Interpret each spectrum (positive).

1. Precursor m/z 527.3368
405.0513 42
263.1452 47
173.0958 87 C12H13O+
171.0801 76 C12H11O+
147.0806 100 C10H11O+
141.1275 99 C9H17O+
123.1166 39 C9H15+
111.0804 72 C7H11O+
107.0861 39 C8H11+
63.9021 30
Call: Tentative composition C32H47O6+.

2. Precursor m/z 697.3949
463.5256 1
420.5141 1
417.2422 1
415.2138 1
363.3635 1
141.1270 2
135.0446 1
127.1123 2
123.1169 1
118.8422 1
113.0966 4
111.0810 3
83.0499 100 C5H7O+
57.0708 3
55.0552 11 C4H7+
Call: Tentative composition C40H57O10+.
Possible structures for C40H56O10 [M+H]+ (probability): CC=C(C)C(=O)OCC1=CC2C(=O)OC3CC(CC=C(C)CC(C)C=CC=C4COC(C1OC)C42O)OC1(C3)OC(C(C)=CC)C(C)CC1O 13%; something else 87%

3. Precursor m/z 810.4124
527.3225 8 C28H47O9+
411.2375 3
309.1691 2
295.1533 1
249.0610 15 C9H13O8+
231.0501 11 C9H11O7+
229.1074 1
225.1121 2
213.0395 2
211.0969 11 C11H15O4+
145.0497 20 C6H9O4+
127.0393 100 C6H7O3+
109.0289 99 C6H5O2+
105.0187 3
99.0810 32 C6H11O+
99.0447 47 C5H7O2+
97.0290 33 C5H5O2+
87.0083 4
85.0655 66 C5H9O+
85.0291 32 C4H5O2+
81.0342 15 C5H5O+
73.0292 7 C3H5O2+
71.0864 30 C5H11+
71.0500 4 C4H7O+
69.0343 3
57.0708 59 C4H9+
57.0344 4
Call: Tentative composition C37H64NO18+. Likely class: Saccharolipids.

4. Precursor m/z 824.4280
541.3384 18 C29H49O9+
425.2538 5 C23H37O7+
341.1953 2
323.1848 2
309.1697 4
249.0607 29 C9H13O8+
243.1233 5 C12H19O5+
233.1746 2
231.0500 15 C9H11O7+
225.1123 13 C12H17O4+
213.0397 2
211.0972 5 C11H15O4+
145.0497 25 C6H9O4+
127.0393 92 C6H7O3+
117.0916 2
109.0289 86 C6H5O2+
105.0186 4
99.0810 100 C6H11O+
99.0446 38 C5H7O2+
97.0290 31 C5H5O2+
87.0084 3
85.0655 15 C5H9O+
85.0291 30 C4H5O2+
81.0342 11 C5H5O+
73.0292 8 C3H5O2+
71.0864 71 C5H11+
71.0500 3
69.0343 2
Call: Tentative composition C38H66NO18+.

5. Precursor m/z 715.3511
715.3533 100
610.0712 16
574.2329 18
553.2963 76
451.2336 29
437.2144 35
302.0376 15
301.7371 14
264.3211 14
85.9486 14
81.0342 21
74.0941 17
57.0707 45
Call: Tentative composition C33H56NaO15+. This ion alone may not settle the call.

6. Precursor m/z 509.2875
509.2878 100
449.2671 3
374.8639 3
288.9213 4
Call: Tentative composition C29H42NaO6+.

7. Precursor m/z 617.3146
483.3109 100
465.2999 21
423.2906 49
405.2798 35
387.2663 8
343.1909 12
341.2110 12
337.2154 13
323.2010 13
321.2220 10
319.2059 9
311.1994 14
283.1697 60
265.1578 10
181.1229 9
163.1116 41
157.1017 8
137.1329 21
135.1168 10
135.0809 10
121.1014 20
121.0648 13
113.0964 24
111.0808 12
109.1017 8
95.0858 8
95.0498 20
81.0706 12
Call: By mass alone: 157.1017 C12H13+, 137.1329 C10H17+, 135.1168 C10H15+, 135.0809 C9H11O+, 121.1014 C9H13+, 121.0648 C8H9O+, 113.0964 C7H13O+, 111.0808 C7H11O+, 109.1017 C8H13+, 95.0858 C7H11+, 95.0498 C6H7O+. No formula scored well. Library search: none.

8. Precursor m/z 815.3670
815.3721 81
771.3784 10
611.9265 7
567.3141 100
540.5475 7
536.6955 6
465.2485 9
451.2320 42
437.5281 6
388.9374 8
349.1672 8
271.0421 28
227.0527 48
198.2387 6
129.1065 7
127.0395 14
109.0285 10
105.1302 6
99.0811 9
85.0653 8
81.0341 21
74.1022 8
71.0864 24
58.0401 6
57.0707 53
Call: By mass alone: 127.0395 C6H7O3+, 109.0285 C6H5O2+, 99.0811 C6H11O+, 85.0653 C5H9O+, 81.0341 C5H5O+. No formula scored well. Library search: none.

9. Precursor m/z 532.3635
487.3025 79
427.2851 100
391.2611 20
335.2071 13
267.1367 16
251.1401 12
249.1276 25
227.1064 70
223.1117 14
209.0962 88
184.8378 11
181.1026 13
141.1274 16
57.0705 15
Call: By mass alone: 141.1274 C9H17O+, 57.0705 C4H9+. No formula scored well. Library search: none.

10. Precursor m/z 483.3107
483.3106 97 C30H43O5+ (precursor)
465.2996 26
423.2874 36
405.2773 32
319.2057 27 C23H27O+
311.2003 33 C21H27O2+
283.1693 100 C19H23O2+
181.1221 15 C11H17O2+
173.0960 16 C12H13O+
163.1118 79 C11H15O+
161.0962 18 C11H13O+
159.0804 16 C11H11O+
137.1324 30 C10H17+
135.1166 26 C10H15+
135.0802 21 C9H11O+
133.1013 16 C10H13+
121.1013 51 C9H13+
121.0651 39 C8H9O+
119.0856 26 C9H11+
113.0963 51 C7H13O+
109.0651 18 C7H9O+
95.0861 24 C7H11+
95.0499 47 C6H7O+
93.0702 20 C7H9+
81.0704 31 C6H9+
69.0341 16 C4H5O+
67.0550 19 C5H7+
57.0707 19 C4H9+
Call: Tentative composition C30H43O5+. The call may need more than this one scan.
Possible structures for C30H46O7 [M+H-2H2O]+ (probability): Cucurbitacin R, CC(C)(O)CCC(=O)C(C)(O)C1C(O)CC2(C)C3CC=C4C(CC(O)C(=O)C4(C)C)C3(C)C(=O)CC12C 17%; something else 83%

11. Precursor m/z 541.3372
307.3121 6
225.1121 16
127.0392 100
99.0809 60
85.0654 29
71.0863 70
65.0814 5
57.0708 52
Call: By mass alone: 127.0392 C6H7O3+, 99.0809 C6H11O+, 85.0654 C5H9O+. No formula scored well. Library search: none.

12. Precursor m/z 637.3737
637.3755 11 C38H53O8+ (precursor)
434.8184 1
311.6738 1
211.8764 1
141.1280 2
139.1119 5 C9H15O+
121.1017 2
113.0965 2
111.0810 7 C7H11O+
93.0708 2
83.0499 100 C5H7O+
74.1064 2
64.9067 1
57.0707 2
55.0552 12 C4H7+
Call: Tentative composition C38H53O8+.

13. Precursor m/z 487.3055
409.2744 9 C27H37O3+ (C2H6O3 lost)
391.2628 8
285.1487 7 C18H21O3+
277.1572 7
269.1534 13 C18H21O2+
267.1373 15
251.1441 8 C18H19O+
249.1285 15 C18H17O+
227.1068 100 C15H15O2+
223.1113 15 C16H15O+
209.1320 16
209.0961 78 C15H13O+
207.1171 19 C16H15+
195.1157 11
181.1011 18 C14H13+
155.0860 8 C12H11+
141.1268 20 C9H17O+
123.1170 20 C9H15+
109.1018 11 C8H13+
95.0861 12 C7H11+
91.0546 5 C7H7+
83.0859 7 C6H11+
81.0704 10 C6H9+
69.0706 13 C5H9+
57.0706 25 C4H9+
Call: Tentative composition C29H43O6+.

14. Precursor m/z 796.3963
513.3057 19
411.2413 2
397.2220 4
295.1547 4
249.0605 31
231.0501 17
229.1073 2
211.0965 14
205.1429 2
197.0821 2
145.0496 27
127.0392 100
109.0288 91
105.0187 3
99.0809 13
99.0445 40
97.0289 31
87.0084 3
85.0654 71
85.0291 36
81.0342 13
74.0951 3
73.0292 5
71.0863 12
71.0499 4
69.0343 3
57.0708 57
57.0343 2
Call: By mass alone: 145.0496 C6H9O4+, 127.0392 C6H7O3+, 109.0288 C6H5O2+, 99.0809 C6H11O+, 99.0445 C5H7O2+, 97.0289 C5H5O2+, 85.0654 C5H9O+, 85.0291 C4H5O2+. No formula scored well. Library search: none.

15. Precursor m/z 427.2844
427.2840 29 C27H39O4+ (precursor)
409.2716 9
391.2621 10
306.0931 3
303.1763 4
267.1375 12
263.1797 5 C20H23+
249.1270 16
245.0624 3
227.1066 100 C15H15O2+
225.0905 8
223.1106 6
209.1324 4
209.0959 52 C15H13O+
207.1169 8 C16H15+
181.1021 6 C14H13+
168.0934 4
167.0867 5 C13H11+
141.1273 26 C9H17O+
123.1173 6 C9H15+
111.0807 24 C7H11O+
109.1015 6 C8H13+
95.0861 6 C7H11+
84.0259 4
59.0499 3
57.0706 8 C4H9+
Call: C27H39O4+; most likely C27H38O4 as [M+H]+. No structure assigned.

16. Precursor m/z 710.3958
513.3058 22 C27H45O9+
467.7854 3
411.2347 3
410.6641 3
397.6612 3
397.2213 7
295.1536 7
229.1083 5 C11H17O5+
225.1090 4
211.0965 25 C11H15O4+
180.0867 3
145.0499 7 C6H9O4+
127.0391 67 C6H7O3+
109.0287 11 C6H5O2+
103.0758 4 C5H11O2+
99.0807 13 C6H11O+
97.0285 9 C5H5O2+
85.0654 100 C5H9O+
85.0290 16 C4H5O2+
79.0476 3
71.0863 18 C5H11+
69.0341 9 C4H5O+
59.9931 3
57.0707 79 C4H9+
Call: C33H60NO15+; most likely C33H56O15 as [M+NH4]+. No structure assigned. Likely class: Saccharolipids.
Possible structures for C33H56O15 [M+NH4]+ (probability): CCC(C)CC(=O)OC1C(OC(=O)C(C)CC)C(COC(=O)C(C)CC)OC(OC2(CO)OC(CO)C(O)C2O)C1OC(=O)C(C)CC 13%; CCC(C)C(=O)OCC1OC(OC2(CO)OC(CO)C(O)C2O)C(OC(=O)CCC(C)C)C(OC(=O)C(C)CC)C1OC(=O)C(C)CC 13%; CCC(C)C(=O)OCC1OC(OC2(CO)OC(CO)C(O)C2O)C(OC(=O)C(C)CC)C(OC(=O)CCC(C)C)C1OC(=O)C(C)CC 7%; CCC(C)C(=O)OC1C(COC(=O)CC(C)C)OC(OC2(CO)OC(CO)C(O)C2O)C(OC(=O)C(C)CC)C1OC(=O)CCC(C)C 7%; something else 60%

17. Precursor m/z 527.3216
353.8815 12
330.2072 13
280.2727 12
225.1115 13
211.0974 23 C11H15O4+
202.8497 11
127.0392 100 C6H7O3+
99.0809 39 C6H11O+
85.0655 48 C5H9O+
84.0193 11
71.0864 64 C5H11+
57.9454 9
57.0709 97 C4H9+
Call: Tentative composition C28H47O9+.

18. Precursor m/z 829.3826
829.3846 59 C38H62NaO18+ (precursor)
581.3307 100 C29H50NaO10+
465.2473 55 C23H38NaO8+
349.1625 9 C17H26NaO6+
271.0427 30 C9H12NaO8+
227.0525 46 C8H12NaO6+
127.0395 13 C6H7O3+
109.0287 20 C6H5O2+
101.8757 7
99.0811 24 C6H11O+
87.9951 5
85.0655 7 C5H9O+
81.0339 11 C5H5O+
74.0984 7
71.0863 80 C5H11+
Call: Tentative composition C38H62NaO18+. This ion alone may not settle the call.

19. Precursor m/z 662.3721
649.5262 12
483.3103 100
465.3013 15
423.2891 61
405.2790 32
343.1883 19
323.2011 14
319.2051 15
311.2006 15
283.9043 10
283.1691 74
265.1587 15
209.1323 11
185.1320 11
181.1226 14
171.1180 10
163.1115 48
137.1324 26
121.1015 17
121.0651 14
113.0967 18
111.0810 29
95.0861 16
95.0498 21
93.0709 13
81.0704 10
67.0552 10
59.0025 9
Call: By mass alone: 137.1324 C10H17+, 121.1015 C9H13+, 121.0651 C8H9O+, 113.0967 C7H13O+, 111.0810 C7H11O+, 95.0861 C7H11+, 95.0498 C6H7O+, 81.0704 C6H9+. No formula scored well. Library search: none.
